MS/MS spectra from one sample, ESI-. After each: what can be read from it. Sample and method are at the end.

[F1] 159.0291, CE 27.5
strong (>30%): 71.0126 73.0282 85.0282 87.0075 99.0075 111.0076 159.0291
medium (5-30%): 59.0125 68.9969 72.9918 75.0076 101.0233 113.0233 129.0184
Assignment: Precursor loses CH2O to 129.0184, C2H4O2 to 99.0075, C2H2O3 to 85.0282, C3H2O3 to 73.0282. Formula: undetermined. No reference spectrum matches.

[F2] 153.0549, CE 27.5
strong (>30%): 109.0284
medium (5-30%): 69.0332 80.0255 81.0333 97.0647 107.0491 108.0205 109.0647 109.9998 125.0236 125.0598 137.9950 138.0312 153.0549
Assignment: Precursor loses CO to 125.0598, CO2 to 109.0647, CH2O2 to 107.0491. Low-mass fragments fit 138.0312 C5H4N3O2-, 108.0205 C4H2N3O-, 80.0255 C3H2N3-. Formula: undetermined. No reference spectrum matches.

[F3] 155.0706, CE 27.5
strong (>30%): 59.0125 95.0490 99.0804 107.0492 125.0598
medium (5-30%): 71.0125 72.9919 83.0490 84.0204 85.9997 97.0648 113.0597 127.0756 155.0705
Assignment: Precursor loses CO to 127.0756, CH2O to 125.0598, C2H2O to 113.0597, C2H4O2 to 95.0490. Formula: undetermined. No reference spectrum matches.

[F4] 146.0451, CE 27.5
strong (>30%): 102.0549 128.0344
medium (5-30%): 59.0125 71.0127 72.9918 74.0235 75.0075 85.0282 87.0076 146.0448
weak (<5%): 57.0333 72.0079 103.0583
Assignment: Precursor loses H2O to 128.0344, CO2 to 102.0549. Formula: undetermined. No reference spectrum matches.

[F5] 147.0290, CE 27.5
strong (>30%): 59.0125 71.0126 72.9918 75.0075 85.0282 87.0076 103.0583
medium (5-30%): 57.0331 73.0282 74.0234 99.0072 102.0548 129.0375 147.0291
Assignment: Precursor loses C2H4O2 to 87.0076, C2H2O3 to 73.0282. Formula: undetermined. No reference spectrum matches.

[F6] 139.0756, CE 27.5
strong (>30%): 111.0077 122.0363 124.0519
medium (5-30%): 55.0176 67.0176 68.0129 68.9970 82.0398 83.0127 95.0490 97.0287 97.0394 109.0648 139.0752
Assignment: Precursor loses CH2O to 109.0648, C3H6 to 97.0287, C4H8 to 83.0127. Low-mass fragments fit 124.0519 C5H6N3O-. Formula: undetermined. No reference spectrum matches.

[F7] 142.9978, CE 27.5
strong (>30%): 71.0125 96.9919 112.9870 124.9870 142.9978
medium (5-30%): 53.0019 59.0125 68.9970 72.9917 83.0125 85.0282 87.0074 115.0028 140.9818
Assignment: Precursor loses H2O to 124.9870, CH2O to 112.9870, CH2O2 to 96.9919, C2H2O3 to 68.9970. Formula: undetermined. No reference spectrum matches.

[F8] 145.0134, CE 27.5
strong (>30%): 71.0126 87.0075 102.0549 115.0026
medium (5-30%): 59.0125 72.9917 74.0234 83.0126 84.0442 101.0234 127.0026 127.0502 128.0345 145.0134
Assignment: Precursor loses H2O to 127.0026, CH2O to 115.0026, C2H2O3 to 71.0126, C3H2O3 to 59.0125. Formula: undetermined. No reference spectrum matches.

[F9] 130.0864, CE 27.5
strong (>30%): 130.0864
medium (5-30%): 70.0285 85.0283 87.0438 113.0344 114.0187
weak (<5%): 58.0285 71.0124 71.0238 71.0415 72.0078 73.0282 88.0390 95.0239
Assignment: Precursor loses C3H6 to 88.0390, C2H7N to 85.0283, C3H9N to 71.0124. Formula: undetermined. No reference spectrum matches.

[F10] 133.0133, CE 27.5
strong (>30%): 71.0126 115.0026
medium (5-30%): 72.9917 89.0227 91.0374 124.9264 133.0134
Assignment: Precursor loses H2O to 115.0026, C2H4O2 to 72.9917. Formula: undetermined. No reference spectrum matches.

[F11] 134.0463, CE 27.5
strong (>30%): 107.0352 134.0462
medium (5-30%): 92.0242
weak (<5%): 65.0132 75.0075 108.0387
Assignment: Precursor loses HCN to 107.0352. Low-mass fragments fit 107.0352 C3H7O4-. Formula: undetermined. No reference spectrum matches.

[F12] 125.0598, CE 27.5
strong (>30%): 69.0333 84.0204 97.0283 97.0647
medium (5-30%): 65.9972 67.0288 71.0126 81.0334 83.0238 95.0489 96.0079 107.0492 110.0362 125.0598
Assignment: Precursor loses H2O to 107.0492, CO to 97.0647, C2H4 to 97.0283, CH2O to 95.0489. Low-mass fragments fit 110.0362 C4H4N3O-. Formula: undetermined. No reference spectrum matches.

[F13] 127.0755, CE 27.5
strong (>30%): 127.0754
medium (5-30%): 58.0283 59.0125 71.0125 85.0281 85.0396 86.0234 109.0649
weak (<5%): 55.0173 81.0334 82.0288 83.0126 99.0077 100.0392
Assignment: Precursor loses H2O to 109.0649, C3H6 to 85.0281, C4H8 to 71.0125, C5H8 to 59.0125. Formula: undetermined. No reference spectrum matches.

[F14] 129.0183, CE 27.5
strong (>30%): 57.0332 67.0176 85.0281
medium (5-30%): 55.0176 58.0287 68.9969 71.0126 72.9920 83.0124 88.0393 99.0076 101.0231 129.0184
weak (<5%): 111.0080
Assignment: Precursor loses CO2 to 85.0281, C2H4O2 to 68.9969, C2H2O3 to 55.0176. Formula: undetermined. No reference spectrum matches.

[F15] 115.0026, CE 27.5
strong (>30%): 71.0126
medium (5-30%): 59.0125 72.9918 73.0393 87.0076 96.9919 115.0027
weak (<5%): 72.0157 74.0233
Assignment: Precursor loses CO to 87.0076, CO2 to 71.0126. Formula: undetermined. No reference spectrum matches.

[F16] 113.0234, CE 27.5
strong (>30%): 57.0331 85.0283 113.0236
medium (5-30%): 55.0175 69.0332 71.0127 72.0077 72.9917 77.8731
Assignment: Precursor loses CO to 85.0283, C2H2O to 71.0127, CO2 to 69.0332. Formula: undetermined. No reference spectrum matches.

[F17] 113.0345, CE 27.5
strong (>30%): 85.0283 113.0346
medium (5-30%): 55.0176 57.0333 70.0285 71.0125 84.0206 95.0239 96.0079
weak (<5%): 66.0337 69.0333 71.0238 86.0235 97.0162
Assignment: Precursor loses NH3 to 96.0079, H2O to 95.0239, HCN to 86.0235, HNCO to 70.0285. Formula: undetermined. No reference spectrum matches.

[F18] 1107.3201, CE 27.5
strong (>30%): 299.0196 314.0431 [C16H10O7-•] 945.2665 [C44H49O23-]
medium (5-30%): 160.0157 175.0393 [C10H7O3-] 242.0217 243.0296 [C13H7O5-] 255.0297 270.0169 271.0247 300.0266 313.0353 [C16H9O7-] 315.0506 [C16H11O7-] 946.2697
Assignment: C50H59O28-; most likely C50H60O28 as [M-H]-. No structure assigned. Likely class: Flavonoids. Confidence 0.89.

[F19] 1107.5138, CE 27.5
strong (>30%): 1071.5383 [C53H83O22- (loss of HCl)]
medium (5-30%): 85.0283 99.0076 569.3836 909.4865 1072.5421
weak (<5%): 87.0076 113.0234 131.0340 455.3529 523.3793 613.3751 [C36H53O8-]
Assignment: Tentative composition C53H84ClO22-. Confidence 0.51.

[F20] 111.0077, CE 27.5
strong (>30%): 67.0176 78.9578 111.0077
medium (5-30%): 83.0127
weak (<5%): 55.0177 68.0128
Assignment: Precursor loses CO to 83.0127, CO2 to 67.0176. Formula: undetermined. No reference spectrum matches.

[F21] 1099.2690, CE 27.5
strong (>30%): 271.0247 299.0197 300.0270 [C15H8O7-•] 901.2419 1063.2933 [C48H55O27- (loss of HCl)]
medium (5-30%): 243.0300 [C13H7O5-] 255.0301 301.0343 [C9H14ClO9-] 462.0807 917.2612 1064.2949
weak (<5%): 151.0027 199.0388 [C6H12ClO5-] 272.0290
Assignment: C48H56ClO27-; most likely C48H56O27 as [M+Cl]-. No structure assigned. Likely class: Flavonoids. Confidence 0.75.

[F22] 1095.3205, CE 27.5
strong (>30%): 227.0346 [C13H7O4-] 255.0297 271.0248 283.0247 284.0325 [C15H8O6-•] 299.0198 314.0433 [C16H10O7-•] 781.2194 [C35H41O20-] 811.2303 [C36H43O21-] 915.2571 [C43H47O22-] 933.2635
medium (5-30%): 243.0296 [C13H7O5-] 285.0399 [C15H9O6-] 300.0257
Assignment: C49H59O28-; most likely C47H56O26 as [M+CH3COO]-. No structure assigned. Likely class: Flavonoids. Confidence 0.75.

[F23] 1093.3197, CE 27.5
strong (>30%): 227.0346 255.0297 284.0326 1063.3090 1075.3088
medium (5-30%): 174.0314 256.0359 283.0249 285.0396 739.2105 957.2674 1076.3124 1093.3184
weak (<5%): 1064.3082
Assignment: Precursor loses H2O to 1075.3088, CH2O to 1063.3090. Formula: undetermined. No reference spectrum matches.

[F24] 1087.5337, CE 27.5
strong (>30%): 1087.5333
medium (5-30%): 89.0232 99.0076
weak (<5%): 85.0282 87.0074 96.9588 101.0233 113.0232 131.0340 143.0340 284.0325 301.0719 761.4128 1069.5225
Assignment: Precursor loses H2O to 1069.5225. Formula: undetermined. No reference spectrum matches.

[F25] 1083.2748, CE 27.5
strong (>30%): 255.0297 284.0327 [C15H8O6-•] 885.2459
medium (5-30%): 117.0336 145.0287 [C9H5O2-] 227.0345 [C13H7O4-] 256.0357 283.0248 285.0400 [C15H9O6-] 886.2512
weak (<5%): 739.2092 1047.3025
Assignment: C48H56ClO26-; most likely C48H56O26 as [M+Cl]-. No structure assigned. Confidence 0.81.

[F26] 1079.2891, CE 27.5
strong (>30%): 177.0186 [C9H5O4-] 255.0297 271.0247 284.0326 [C15H8O6-•] 299.0197 300.0264 739.2097 [C33H39O19-] 917.2462 1079.2908 [precursor]
medium (5-30%): 227.0345 [C13H7O4-] 283.0247 285.0390 315.0153 316.0217 [C15H8O8-•]
Assignment: C48H55O28-; most likely C48H56O28 as [M-H]-. No structure assigned. Likely class: Flavonoids. Confidence 0.96.

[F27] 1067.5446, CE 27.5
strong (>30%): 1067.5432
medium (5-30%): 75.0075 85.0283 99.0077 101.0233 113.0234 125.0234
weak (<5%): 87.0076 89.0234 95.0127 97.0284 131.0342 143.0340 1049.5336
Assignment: Precursor loses H2O to 1049.5336. Formula: undetermined. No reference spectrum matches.

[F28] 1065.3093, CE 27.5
strong (>30%): 255.0298 283.0248 284.0326 [C15H8O6-•] 781.2198 [C35H41O20-] 885.2457 [C42H45O21-]
medium (5-30%): 121.0286 [C7H5O2-] 227.0346 [C13H7O4-] 256.0357 271.0251 285.0397 [C15H9O6-] 299.0198 300.0251 782.2239 903.2532
Assignment: C48H57O27-; most likely C48H58O27 as [M-H]-. No structure assigned. Likely class: Flavonoids. Confidence 0.74.

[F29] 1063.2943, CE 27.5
strong (>30%): 271.0247 299.0196 300.0270 [C15H8O7-•] 901.2408 [C42H45O22-] 1063.2932 [precursor]
medium (5-30%): 227.0341 243.0293 [C13H7O5-] 255.0297 301.0346 [C15H9O7-] 462.0802 [C21H18O12-•] 755.2035 [C33H39O20-] 902.2443 917.2567 [C39H49O25-]
weak (<5%): 284.0322
Assignment: Tentatively CC1OC(Oc2cc(O)c3c(=O)c(OC4OC(COC5OC(C)C(OC(=O)C=Cc6ccc(O)cc6)C(OC6OC(CO)C(O)C(O)C6O)C5O)C(O)C(O)C4O)c(-c4ccc(O)c(O)c4)oc3c2)C(O)C(O)C1O or a related isomer (C48H56O27, [M-H]-). Likely class: Flavonoids. Confidence 0.52.

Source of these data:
Organism listed for the study: Sesbania cannabina
Acquired on: Q Exactive
Data set: Reference metabolome of Sesbania cannabina, several tissues, redundant spectra removed
